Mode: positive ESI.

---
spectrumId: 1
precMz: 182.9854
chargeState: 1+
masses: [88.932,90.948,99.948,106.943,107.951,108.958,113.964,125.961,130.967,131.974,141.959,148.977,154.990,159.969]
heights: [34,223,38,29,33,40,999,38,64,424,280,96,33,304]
Probably not a sample metabolite as such: iron adduct ion, FeC5H7N2O2+. Confidence 0.91. RT 297 s.

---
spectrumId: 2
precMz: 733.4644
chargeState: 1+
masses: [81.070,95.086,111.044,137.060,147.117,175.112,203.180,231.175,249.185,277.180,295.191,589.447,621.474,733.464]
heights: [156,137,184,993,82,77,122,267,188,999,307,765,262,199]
Low-mass fragments fit 147.117 C11H15+, 111.044 C6H7O2+, 95.086 C7H11+, 81.070 C6H9+. Candidate ion formulas, none certain: C40H65N2O10+ (score 0.24, explains 100%). RT 299 s.

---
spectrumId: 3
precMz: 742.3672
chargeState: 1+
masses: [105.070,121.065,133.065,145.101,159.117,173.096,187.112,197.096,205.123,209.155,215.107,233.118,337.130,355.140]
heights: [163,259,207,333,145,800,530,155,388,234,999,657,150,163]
label: ["C8H9+","C8H9O+","C9H9O+","C11H13+","C12H15+","C12H13O+","C13H15O+","C14H13O+","C13H17O2+","C13H21O2+","C14H15O2+","C14H17O3+","C17H21O7+","C17H23O8+"]
Ion C36H56NO15+, likely [M+NH4]+ of C36H52O15; structure open. Confidence 0.76. RT 227 s.

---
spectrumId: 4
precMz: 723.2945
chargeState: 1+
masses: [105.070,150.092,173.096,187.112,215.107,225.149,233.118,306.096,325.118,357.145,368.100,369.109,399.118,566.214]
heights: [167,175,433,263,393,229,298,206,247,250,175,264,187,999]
Low-mass fragments fit 150.092 C9H12NO+, 105.070 C8H9+. RT 216 s.

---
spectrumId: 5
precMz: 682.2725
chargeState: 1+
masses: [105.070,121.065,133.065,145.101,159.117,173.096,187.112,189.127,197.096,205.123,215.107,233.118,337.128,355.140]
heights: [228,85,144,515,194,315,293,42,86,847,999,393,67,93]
Candidate ion formulas, none certain: C32H44NO15+ (score 0.77, explains 98%). The first would be C32H40O15 as [M+NH4]+. Assuming C32H44NO15+: peaks explained: 355.140 C17H23O8+, 337.128 C17H21O7+, 233.118 C14H17O3+, 215.107 C14H15O2+, 205.123 C13H17O2+, 197.096 C14H13O+, 189.127 C13H17O+, 187.112 C13H15O+, 173.096 C12H13O+, 159.117 C12H15+, 145.101 C11H13+, 133.065 C9H9O+, 121.065 C8H9O+, 105.070 C8H9+. RT 213 s.

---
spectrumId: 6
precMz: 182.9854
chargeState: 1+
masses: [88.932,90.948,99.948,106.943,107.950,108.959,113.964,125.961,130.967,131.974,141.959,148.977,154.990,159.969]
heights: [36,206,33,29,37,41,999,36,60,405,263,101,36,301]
Likely inorganic or metal-containing ion. Confidence 0.80. RT 292 s.

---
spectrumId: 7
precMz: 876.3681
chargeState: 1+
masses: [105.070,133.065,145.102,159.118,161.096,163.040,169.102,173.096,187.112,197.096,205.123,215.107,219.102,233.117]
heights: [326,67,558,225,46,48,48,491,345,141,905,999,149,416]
Low-mass fragments fit 145.102 C11H13+, 105.070 C8H9+. RT 221 s.

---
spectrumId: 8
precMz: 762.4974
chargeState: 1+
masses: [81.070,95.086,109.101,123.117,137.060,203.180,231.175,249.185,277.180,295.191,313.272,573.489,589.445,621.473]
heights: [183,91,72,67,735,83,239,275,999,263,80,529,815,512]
Low-mass fragments fit 123.117 C9H15+, 109.101 C8H13+, 95.086 C7H11+, 81.070 C6H9+. RT 297 s.

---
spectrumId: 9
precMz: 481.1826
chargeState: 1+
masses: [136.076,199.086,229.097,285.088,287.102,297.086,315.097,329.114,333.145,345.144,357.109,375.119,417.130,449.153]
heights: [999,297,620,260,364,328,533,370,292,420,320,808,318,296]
Low-mass fragments fit 136.076 C8H10NO+. Often a marker: 136.076 (tyrosine immonium); isomers are possible. RT 220 s.

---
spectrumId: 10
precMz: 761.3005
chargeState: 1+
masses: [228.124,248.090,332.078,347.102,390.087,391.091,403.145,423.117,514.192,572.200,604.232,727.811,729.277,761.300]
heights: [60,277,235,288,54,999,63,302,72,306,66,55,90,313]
Best ion formula, uncertain: C36H50NaO16+. This scan alone may not settle the call. RT 221 s.

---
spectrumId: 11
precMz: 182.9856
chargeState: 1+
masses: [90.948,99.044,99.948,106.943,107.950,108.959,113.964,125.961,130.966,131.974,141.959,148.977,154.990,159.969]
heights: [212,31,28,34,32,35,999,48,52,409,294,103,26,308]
Likely inorganic or metal-containing ion. Confidence 0.80. RT 268 s.

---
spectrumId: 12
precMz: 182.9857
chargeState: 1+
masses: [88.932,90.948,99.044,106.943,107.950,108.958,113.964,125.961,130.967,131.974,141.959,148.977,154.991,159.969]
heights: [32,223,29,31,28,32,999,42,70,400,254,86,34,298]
Likely inorganic or metal-containing ion. Confidence 0.80. RT 263 s.

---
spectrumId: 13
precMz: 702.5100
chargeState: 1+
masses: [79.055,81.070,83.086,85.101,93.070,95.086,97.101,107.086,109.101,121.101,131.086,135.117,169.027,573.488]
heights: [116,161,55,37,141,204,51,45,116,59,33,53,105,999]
label: ["C6H7+","C6H9+","C6H11+",null,"C7H9+","C7H11+","C7H13+","C8H11+","C8H13+","C9H13+",null,"C10H15+","C4H10O5P+","C37H65O4+"]
Tentatively CCC=CCC=CCC=CCCCCCCCC(=O)OC(COC(=O)CCCCCCCCCCCCCCC)COP(=O)(O)OC or a related isomer (C38H69O8P, [M+NH4]+). Class: Glycerophospholipids. Confidence 0.60. RT 286 s.
Possible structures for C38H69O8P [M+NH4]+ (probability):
  CCC=CCC=CCC=CCCCCCCCC(=O)OC(COC(=O)CCCCCCCCCCCCCCC)COP(=O)(O)OC (0.60)
  CCC=CCC=CCC=CCCCCCCCC(=O)OCC(COP(=O)(O)OC)OC(=O)CCCCCCCCCCCCCCC (in silico) (0.04)
  something else (0.36)

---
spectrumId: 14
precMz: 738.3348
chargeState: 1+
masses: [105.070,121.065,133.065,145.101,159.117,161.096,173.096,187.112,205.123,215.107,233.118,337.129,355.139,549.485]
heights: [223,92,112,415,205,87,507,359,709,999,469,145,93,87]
Low-mass fragments fit 159.117 C12H15+, 145.101 C11H13+, 105.070 C8H9+. Candidate ion formulas, none certain: C36H52NO15+ (score 0.49, explains 97%). RT 233 s.

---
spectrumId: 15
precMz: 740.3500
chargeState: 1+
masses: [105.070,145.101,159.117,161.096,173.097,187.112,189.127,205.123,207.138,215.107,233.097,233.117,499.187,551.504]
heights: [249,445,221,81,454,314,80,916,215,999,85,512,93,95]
label: ["C8H9+","C11H13+","C12H15+","C11H13O+","C12H13O+","C13H15O+","C13H17O+","C13H17O2+","C13H19O2+","C14H15O2+","C17H13O+","C14H17O3+",null,null]
Best ion formula, uncertain: C36H54NO15+. Confidence 0.64. RT 229 s.

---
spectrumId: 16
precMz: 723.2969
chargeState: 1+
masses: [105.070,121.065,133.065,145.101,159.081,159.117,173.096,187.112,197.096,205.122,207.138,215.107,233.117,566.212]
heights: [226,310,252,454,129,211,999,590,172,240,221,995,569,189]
Low-mass fragments fit 159.117 C12H15+, 145.101 C11H13+, 121.065 C8H9O+, 105.070 C8H9+. Candidate ion formulas, none certain: C46H43O8+ (score 0.15, explains 100%); C34H47N2O15+ (score 0.09, explains 100%). RT 218 s.

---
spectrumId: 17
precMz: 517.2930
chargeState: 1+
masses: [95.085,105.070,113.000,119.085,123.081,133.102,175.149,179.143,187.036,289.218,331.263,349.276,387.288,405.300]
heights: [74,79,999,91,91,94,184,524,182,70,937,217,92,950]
label: ["C7H11+","C8H9+","CH6O4P+","C9H11+","C8H11O+","C10H13+","C13H19+","C12H19O+","C4H12O6P+",null,"C22H35O2+","C22H37O3+","C25H39O3+","C25H41O4+"]
Best ion formula, uncertain: C26H46O8P+. Confidence 0.67. RT 287 s.

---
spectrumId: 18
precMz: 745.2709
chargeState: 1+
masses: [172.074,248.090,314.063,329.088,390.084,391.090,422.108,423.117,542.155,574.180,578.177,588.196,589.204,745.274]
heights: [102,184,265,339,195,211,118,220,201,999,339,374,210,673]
label: ["C9H11NNaO+","C11H15NNaO4+",null,null,null,null,null,null,null,"C28H29N3NaO9+",null,null,null,"C36H42N4NaO12+ precursor"]
Best ion formula, uncertain: C36H42N4NaO12+. This ion alone may not settle the call. Confidence 0.84. RT 217 s.

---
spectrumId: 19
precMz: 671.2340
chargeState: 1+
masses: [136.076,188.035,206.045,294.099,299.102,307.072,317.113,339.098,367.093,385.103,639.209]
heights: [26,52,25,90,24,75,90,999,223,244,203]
label: [null,"C10H6NO3+",null,null,null,"C17H11N2O4+","C16H17N2O5+","C18H15N2O5+","C19H15N2O6+","C19H17N2O7+","C34H31N4O9+"]
Best ion formula, uncertain: C35H35N4O10+. Confidence 0.70. RT 218 s.

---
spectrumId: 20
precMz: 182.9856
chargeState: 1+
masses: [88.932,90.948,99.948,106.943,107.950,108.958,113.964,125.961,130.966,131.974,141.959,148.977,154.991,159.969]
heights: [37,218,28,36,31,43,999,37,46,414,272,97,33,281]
Likely inorganic or metal-containing ion. Confidence 0.80. RT 278 s.

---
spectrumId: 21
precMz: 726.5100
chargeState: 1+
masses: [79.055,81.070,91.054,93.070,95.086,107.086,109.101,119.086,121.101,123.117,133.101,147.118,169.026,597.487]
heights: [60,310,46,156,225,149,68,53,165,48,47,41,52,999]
label: ["C6H7+","C6H9+","C7H7+","C7H9+","C7H11+","C8H11+","C8H13+","C9H11+","C9H13+","C9H15+","C10H13+","C11H15+","C4H10O5P+",null]
Composition C40H73NO8P+; not identified further. Class: Glycerophospholipids. Confidence 0.98. RT 297 s.

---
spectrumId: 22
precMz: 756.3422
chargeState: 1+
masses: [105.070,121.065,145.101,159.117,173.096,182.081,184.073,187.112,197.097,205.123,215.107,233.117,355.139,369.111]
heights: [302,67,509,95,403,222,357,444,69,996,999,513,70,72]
Low-mass fragments fit 159.117 C12H15+, 145.101 C11H13+, 121.065 C8H9O+, 105.070 C8H9+. Candidate ion formulas, none certain: C36H54NO16+ (score 0.13, explains 95%). RT 212 s.

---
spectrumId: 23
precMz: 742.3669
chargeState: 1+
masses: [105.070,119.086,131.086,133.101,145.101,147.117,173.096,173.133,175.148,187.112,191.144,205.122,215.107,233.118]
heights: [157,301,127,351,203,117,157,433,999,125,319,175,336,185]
label: ["C8H9+","C9H11+","C10H11+","C10H13+","C11H13+","C11H15+","C12H13O+","C13H17+","C13H19+","C13H15O+","C13H19O+","C13H17O2+","C14H15O2+","C14H17O3+"]
Best ion formula, uncertain: C36H56NO15+. This scan alone may not settle the call. Confidence 0.74. RT 214 s.

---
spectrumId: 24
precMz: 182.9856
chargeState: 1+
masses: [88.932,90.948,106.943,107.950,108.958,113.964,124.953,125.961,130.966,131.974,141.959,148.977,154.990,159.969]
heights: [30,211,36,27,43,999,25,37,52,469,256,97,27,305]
Likely inorganic or metal-containing ion. Confidence 0.80. RT 273 s.

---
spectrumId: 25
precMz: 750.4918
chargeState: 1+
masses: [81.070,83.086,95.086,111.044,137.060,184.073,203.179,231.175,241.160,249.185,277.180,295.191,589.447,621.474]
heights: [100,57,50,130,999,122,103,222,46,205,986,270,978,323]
Low-mass fragments fit 111.044 C6H7O2+, 83.086 C6H11+, 81.070 C6H9+. Candidate ion formulas, none certain: C38H73NO11P+ (score 0.32, explains 100%). RT 301 s.

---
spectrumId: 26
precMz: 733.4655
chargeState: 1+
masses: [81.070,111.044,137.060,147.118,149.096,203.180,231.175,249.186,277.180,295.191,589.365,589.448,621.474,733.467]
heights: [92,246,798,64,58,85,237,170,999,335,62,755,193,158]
Low-mass fragments fit 147.118 C11H15+, 111.044 C6H7O2+, 81.070 C6H9+. Candidate ion formulas, none certain: C40H65N2O10+ (score 0.14, explains 92%); C43H66NaO8+ (score 0.09, explains 89%). RT 293 s.

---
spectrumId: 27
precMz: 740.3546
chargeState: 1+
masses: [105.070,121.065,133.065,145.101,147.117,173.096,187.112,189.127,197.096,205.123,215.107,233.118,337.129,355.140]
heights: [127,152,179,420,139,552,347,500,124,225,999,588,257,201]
label: ["C8H9+","C8H9O+","C9H9O+","C11H13+","C11H15+","C12H13O+","C13H15O+","C13H17O+","C14H13O+","C13H17O2+","C14H15O2+","C14H17O3+","C17H21O7+","C17H23O8+"]
Best ion formula, uncertain: C36H54NO15+. Confidence 0.64. RT 216 s.

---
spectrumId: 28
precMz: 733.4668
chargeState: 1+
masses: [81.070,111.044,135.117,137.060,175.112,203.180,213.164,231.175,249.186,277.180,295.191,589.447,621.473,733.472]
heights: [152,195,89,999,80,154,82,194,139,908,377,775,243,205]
Low-mass fragments fit 135.117 C10H15+, 111.044 C6H7O2+, 81.070 C6H9+. Candidate ion formulas, none certain: C45H65O8+ (score 0.32, explains 94%); C38H70O11P+ (score 0.29, explains 100%). RT 299 s.

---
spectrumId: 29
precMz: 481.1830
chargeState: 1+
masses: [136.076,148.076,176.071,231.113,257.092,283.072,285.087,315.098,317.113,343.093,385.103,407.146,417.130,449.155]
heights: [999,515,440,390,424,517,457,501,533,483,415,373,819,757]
Likely metal adduct ion. Confidence 0.53. RT 242 s.

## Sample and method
Species: Cucumis melo (melon)
Instrument: Q Exactive
Treatment: Bacillus subtilis triple mutant alone
Time: 5 days
Material: leaves
Dataset: bacterized leaves
